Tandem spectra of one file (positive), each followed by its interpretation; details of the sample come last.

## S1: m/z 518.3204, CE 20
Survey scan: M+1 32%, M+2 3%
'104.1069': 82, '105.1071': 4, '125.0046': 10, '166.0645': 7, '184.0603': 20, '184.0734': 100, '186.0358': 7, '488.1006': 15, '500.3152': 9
Likely formula C26H48NO7P ([M+H]+, ion C26H49NO7P+). Class: Glycerophospholipids. Estimated probability 0.86. RT 1.4 min.
Peaks: 500.3152 C26H47NO6P+; 184.0734 C5H15NO4P+; 184.0603 C8H10NO4+; 166.0645 C12H8N+; 104.1069 C5H14NO+

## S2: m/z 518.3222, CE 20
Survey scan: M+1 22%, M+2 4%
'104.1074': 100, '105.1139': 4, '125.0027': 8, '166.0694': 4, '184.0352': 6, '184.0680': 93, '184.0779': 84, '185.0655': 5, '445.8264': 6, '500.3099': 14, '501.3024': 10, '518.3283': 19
Probably LPC 18:3, C26H48NO7P, as [M+H]+. Much of the strong signal is not assigned to this ion. RT 1.4 min.

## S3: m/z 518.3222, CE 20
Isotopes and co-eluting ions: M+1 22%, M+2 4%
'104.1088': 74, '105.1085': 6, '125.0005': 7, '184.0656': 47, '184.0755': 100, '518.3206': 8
Probably LPC 18:3, C26H48NO7P, as [M+H]+. Estimated probability 0.76. RT 1.4 min.
Peaks: 518.3206 C26H49NO7P+ (precursor); 184.0755 C12H10NO+; 125.0005 C2H6O4P+

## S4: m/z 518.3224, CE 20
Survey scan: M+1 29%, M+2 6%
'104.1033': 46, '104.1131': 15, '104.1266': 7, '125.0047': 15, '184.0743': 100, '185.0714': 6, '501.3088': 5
The ion is C26H49NO7P+. Class: Glycerophospholipids. This scan alone may not settle the call. Estimated probability 0.95. RT 1.4 min.
Peaks: 184.0743 C5H15NO4P+

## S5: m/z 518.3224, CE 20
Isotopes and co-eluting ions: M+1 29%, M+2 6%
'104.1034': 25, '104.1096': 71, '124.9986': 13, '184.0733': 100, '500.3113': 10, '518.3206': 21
Tentatively the lipid LPC 18:3 (C26H48NO7P, [M+H]+). RT 1.4 min.

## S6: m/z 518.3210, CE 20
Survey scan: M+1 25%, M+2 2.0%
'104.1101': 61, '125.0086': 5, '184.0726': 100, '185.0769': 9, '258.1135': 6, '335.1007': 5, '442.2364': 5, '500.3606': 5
The ion is C26H49NO7P+. Class: Glycerophospholipids. This scan alone may not settle the call. Estimated probability 0.95. RT 1.4 min.
Peaks: 258.1135 C15H16NO3+; 184.0726 C5H15NO4P+

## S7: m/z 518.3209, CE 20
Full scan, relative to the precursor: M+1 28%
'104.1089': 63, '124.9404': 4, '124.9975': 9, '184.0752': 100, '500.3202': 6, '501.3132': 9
The ion is C26H49NO7P+. This scan alone may not settle the call. Estimated probability 0.95. RT 1.5 min.
Peaks: 184.0752 C12H10NO+

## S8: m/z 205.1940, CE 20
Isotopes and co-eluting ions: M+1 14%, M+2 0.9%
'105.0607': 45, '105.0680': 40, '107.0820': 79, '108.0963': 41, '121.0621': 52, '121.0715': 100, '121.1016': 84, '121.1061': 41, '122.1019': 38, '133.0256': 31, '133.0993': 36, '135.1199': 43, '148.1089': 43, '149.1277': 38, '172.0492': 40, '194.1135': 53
The ion is C15H25+. This scan alone may not settle the call. Much of the strong signal is not assigned to this ion. RT 1.5 min.

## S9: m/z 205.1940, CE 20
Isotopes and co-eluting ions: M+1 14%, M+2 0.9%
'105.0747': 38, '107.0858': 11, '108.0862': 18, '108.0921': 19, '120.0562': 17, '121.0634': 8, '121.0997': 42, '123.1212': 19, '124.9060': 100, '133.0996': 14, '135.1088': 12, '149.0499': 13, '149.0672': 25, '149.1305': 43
Best ion formula, uncertain: C15H25+. This scan alone may not settle the call. Much of the strong signal is not assigned to this ion. RT 1.5 min.

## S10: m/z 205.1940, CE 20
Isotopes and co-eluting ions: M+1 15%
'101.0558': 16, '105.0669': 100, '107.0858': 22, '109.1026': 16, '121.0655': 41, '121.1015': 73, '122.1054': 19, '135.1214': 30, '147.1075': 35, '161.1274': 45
Best ion formula, uncertain: C15H25+. Much of the strong signal is not assigned to this ion. RT 1.5 min.

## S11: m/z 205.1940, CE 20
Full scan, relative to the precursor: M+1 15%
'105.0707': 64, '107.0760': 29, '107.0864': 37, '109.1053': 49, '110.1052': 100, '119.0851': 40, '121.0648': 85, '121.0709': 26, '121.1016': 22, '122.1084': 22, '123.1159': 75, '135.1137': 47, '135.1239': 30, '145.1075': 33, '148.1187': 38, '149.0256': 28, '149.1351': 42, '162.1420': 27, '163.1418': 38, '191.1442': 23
Best ion formula, uncertain: C15H25+. Much of the strong signal is not assigned to this ion. RT 1.5 min.

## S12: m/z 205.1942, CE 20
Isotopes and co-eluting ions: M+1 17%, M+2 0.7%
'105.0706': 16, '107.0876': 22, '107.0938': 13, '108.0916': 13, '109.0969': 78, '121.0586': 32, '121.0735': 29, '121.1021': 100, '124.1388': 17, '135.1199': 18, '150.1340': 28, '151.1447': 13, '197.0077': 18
The ion is C15H25+. Much of the strong signal is not assigned to this ion. RT 1.5 min.

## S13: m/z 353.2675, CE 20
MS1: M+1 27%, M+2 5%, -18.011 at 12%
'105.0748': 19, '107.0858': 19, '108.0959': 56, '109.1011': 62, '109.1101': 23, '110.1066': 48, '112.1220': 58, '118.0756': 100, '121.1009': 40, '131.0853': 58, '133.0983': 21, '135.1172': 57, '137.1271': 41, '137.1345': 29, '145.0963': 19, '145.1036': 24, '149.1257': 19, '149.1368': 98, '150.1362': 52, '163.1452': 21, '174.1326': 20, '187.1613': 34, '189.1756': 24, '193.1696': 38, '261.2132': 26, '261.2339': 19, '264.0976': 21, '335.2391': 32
Best ion formula, uncertain: C21H37O4+. Much of the strong signal is not assigned to this ion. RT 1.5 min.

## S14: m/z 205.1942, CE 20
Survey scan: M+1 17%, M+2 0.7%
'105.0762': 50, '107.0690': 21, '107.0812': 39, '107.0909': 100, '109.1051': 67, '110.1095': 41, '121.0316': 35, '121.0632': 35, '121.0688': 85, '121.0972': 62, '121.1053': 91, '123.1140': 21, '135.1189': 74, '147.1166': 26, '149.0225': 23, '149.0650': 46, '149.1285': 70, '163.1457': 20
The ion is C15H25+. Much of the strong signal is not assigned to this ion. RT 1.5 min.

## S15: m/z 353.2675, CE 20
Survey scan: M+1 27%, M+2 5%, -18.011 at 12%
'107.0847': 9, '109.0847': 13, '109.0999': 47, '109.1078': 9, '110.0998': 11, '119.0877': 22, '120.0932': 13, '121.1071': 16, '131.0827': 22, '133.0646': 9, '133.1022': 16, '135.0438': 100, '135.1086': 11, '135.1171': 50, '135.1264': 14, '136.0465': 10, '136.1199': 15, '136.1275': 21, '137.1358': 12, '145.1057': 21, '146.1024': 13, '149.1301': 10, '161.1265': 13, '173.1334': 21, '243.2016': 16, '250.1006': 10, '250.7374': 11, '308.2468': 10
Best ion formula, uncertain: C21H37O4+. Much of the strong signal is not assigned to this ion. RT 1.5 min.

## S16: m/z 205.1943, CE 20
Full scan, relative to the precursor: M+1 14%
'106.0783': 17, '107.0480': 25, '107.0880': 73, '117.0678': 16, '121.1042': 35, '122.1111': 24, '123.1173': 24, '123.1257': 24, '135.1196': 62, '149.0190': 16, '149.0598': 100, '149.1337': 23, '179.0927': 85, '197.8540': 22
Best ion formula, uncertain: C15H25+. This scan alone may not settle the call. Much of the strong signal is not assigned to this ion. RT 1.5 min.

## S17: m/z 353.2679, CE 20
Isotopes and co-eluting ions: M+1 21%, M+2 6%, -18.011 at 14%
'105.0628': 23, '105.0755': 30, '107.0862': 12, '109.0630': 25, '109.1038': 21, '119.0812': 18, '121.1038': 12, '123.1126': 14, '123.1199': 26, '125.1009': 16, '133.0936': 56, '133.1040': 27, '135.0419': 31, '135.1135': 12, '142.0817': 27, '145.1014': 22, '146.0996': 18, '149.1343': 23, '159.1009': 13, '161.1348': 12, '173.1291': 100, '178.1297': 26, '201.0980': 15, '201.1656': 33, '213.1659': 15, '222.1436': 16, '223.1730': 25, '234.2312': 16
The ion is C21H37O4+. This scan alone may not settle the call. Much of the strong signal is not assigned to this ion. RT 1.5 min.

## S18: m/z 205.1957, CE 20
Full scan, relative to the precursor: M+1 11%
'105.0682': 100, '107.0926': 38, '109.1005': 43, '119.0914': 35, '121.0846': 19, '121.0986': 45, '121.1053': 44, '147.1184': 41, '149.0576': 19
The ion is C15H25+. This scan alone may not settle the call. Much of the strong signal is not assigned to this ion. RT 1.5 min.

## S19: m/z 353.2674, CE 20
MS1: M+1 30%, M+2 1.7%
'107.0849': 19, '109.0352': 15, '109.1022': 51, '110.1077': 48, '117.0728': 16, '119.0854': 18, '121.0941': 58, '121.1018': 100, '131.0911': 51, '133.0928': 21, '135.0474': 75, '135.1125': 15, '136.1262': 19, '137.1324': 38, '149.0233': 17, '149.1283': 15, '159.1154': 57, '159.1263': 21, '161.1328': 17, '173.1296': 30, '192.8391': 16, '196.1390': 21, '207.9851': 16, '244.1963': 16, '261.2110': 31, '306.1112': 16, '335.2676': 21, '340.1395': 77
Best ion formula, uncertain: C21H37O4+. Much of the strong signal is not assigned to this ion. RT 1.5 min.

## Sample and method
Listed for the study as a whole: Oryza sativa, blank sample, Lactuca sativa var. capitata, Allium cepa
MS platform: Waters Xevo G2 Q-Tof
Run details: tissue: leaf, stem; organism: Lindera praecox
Title: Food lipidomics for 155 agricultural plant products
